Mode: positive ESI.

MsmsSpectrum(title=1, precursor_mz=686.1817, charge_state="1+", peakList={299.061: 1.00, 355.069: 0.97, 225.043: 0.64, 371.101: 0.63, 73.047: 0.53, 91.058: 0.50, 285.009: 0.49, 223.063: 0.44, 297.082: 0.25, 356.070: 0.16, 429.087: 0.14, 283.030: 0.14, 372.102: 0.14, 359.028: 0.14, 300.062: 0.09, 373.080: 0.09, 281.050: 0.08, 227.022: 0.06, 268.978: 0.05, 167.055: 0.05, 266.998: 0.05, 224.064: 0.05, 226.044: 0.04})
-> Likely siloxane background ion. RT 447 s.

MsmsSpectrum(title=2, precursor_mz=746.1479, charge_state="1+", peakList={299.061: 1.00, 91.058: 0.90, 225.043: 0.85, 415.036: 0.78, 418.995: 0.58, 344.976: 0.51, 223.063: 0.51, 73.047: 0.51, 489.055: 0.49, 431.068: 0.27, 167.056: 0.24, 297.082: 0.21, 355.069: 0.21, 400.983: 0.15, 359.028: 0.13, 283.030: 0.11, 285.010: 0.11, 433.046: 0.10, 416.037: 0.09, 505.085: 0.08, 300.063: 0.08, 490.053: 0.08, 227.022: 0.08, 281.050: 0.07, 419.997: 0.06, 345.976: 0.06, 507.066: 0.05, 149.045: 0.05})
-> Likely siloxane background ion. RT 447 s.

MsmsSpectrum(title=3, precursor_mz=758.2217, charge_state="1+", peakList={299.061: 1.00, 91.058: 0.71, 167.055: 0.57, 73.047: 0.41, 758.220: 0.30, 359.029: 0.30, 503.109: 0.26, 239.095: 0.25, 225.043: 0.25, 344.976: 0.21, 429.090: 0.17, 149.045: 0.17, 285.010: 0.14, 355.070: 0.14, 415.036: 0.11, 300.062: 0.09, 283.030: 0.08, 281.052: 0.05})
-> Likely siloxane background ion. RT 449 s.

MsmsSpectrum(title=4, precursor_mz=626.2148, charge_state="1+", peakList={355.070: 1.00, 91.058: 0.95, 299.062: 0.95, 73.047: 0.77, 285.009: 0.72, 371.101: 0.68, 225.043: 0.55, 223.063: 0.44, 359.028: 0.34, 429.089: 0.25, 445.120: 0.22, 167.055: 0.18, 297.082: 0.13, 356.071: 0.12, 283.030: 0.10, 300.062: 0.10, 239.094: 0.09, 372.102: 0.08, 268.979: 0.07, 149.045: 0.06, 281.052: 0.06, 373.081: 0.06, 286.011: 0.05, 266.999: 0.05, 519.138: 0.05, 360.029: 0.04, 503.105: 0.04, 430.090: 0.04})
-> Likely siloxane background ion. RT 449 s.

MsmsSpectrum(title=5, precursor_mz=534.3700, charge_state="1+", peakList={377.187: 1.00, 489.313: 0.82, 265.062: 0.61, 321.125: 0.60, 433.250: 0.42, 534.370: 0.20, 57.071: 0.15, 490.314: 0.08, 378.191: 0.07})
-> Precursor loses C2H7N to 489.313. Formula candidates: C31H53NO4P+ 0.65. Top candidate: [M+H]+ of C31H52NO4P. Assuming C31H53NO4P+: main product ions: 489.313 C29H46O4P+, 433.250 C25H38O4P+, 377.187 C21H30O4P+, 321.125 C17H22O4P+, 57.071 C4H9+. RT 449 s.

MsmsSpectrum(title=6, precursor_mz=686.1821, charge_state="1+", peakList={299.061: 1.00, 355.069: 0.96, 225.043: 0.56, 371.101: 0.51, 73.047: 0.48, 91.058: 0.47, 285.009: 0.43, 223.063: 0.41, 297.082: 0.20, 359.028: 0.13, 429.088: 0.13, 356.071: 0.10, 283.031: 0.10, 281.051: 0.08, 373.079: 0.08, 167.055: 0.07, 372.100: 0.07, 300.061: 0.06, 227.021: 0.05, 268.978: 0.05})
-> Likely siloxane background ion. RT 450 s.

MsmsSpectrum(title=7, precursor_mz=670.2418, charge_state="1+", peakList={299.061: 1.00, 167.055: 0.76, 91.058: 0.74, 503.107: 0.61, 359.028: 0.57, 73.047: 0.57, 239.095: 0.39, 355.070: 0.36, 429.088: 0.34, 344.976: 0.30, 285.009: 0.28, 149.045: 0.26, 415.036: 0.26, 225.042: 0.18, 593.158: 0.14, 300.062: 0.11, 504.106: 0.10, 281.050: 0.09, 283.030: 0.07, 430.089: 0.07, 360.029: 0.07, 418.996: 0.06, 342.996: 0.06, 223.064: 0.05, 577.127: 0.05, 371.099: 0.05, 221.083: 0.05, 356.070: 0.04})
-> Likely siloxane background ion. RT 450 s.

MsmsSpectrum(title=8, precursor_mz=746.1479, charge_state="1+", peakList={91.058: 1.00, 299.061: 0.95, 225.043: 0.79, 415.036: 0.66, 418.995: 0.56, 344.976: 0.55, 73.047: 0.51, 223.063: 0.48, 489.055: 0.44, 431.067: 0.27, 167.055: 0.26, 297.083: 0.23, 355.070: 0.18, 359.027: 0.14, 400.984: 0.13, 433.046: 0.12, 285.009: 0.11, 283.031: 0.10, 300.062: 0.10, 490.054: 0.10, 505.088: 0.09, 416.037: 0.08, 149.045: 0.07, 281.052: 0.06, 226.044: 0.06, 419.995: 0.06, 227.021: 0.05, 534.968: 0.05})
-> Likely siloxane background ion. RT 450 s.

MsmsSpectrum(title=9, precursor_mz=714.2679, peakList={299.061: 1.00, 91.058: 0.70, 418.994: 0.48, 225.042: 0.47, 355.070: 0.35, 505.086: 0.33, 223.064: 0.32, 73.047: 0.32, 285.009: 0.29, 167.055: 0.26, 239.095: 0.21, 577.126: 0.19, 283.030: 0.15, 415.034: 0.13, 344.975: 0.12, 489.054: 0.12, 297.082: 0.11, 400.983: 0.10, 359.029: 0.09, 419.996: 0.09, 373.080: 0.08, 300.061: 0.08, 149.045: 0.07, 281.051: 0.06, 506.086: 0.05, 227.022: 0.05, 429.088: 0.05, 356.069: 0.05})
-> Likely siloxane background ion. RT 450 s.

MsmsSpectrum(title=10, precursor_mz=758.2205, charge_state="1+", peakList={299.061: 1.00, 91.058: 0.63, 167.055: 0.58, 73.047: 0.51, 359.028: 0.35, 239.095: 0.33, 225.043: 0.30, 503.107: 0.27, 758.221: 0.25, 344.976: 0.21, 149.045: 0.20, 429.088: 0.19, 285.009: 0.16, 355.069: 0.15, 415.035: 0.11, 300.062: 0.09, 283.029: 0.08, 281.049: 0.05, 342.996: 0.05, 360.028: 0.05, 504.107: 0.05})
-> Likely siloxane background ion. RT 451 s.

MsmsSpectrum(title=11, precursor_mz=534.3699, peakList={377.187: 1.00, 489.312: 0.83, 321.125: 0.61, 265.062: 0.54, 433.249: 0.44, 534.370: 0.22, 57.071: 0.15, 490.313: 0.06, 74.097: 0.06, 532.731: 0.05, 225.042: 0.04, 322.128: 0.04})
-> Precursor loses C2H7N to 489.312. Formula candidates: C31H53NO4P+ 0.74. Top candidate: [M+H]+ of C31H52NO4P. Assuming C31H53NO4P+: assigned ions: 489.312 C29H46O4P+, 433.249 C25H38O4P+, 377.187 C21H30O4P+, 321.125 C17H22O4P+, 74.097 C4H12N+, 57.071 C4H9+. RT 452 s.

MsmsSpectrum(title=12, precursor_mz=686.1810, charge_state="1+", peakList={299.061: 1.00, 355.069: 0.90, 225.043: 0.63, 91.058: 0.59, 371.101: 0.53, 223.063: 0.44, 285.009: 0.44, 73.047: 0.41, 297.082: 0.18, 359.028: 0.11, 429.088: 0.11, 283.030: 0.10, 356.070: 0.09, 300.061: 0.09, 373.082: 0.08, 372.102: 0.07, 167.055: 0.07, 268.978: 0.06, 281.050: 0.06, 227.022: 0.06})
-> Likely siloxane background ion. RT 452 s.

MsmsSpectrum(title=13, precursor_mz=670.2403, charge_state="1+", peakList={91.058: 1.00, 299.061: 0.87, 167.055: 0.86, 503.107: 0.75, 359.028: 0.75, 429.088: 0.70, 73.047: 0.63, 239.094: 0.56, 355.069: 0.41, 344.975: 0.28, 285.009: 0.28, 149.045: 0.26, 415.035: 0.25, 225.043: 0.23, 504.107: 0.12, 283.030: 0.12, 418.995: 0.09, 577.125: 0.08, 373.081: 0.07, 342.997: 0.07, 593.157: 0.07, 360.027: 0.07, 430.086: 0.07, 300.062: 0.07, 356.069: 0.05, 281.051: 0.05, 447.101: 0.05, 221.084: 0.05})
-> Likely siloxane background ion. RT 453 s.

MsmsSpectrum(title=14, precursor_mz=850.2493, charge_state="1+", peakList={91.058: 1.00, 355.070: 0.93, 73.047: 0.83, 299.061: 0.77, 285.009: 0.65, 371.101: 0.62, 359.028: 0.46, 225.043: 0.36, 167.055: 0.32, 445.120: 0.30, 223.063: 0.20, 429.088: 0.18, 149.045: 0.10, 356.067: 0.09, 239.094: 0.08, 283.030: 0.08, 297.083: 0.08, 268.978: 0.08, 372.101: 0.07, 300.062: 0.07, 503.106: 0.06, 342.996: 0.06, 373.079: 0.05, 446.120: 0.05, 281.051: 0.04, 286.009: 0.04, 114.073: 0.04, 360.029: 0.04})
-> Likely siloxane background ion. RT 453 s.

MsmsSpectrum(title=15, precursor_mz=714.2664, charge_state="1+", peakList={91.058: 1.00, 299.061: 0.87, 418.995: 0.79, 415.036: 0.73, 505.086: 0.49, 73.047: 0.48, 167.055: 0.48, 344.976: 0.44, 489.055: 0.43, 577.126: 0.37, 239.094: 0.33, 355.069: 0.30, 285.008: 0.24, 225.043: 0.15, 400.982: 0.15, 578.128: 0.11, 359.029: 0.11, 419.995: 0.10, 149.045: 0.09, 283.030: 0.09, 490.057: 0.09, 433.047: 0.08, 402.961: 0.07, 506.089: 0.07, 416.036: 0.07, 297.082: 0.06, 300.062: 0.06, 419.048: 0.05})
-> Likely siloxane background ion. RT 453 s.

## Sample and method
Source: Homo sapiens
Study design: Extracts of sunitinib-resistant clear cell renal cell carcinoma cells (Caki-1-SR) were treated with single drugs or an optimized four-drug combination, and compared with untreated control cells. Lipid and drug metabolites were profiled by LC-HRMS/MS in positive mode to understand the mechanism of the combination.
Run details: method: positive mode LC-MS, Q Exactive; treatment: metformin; material: cancer cell extract
Project: Identification of a high-order synergistic combination of repurposed drugs to treat sunitinib-resistant renal cell carcinoma
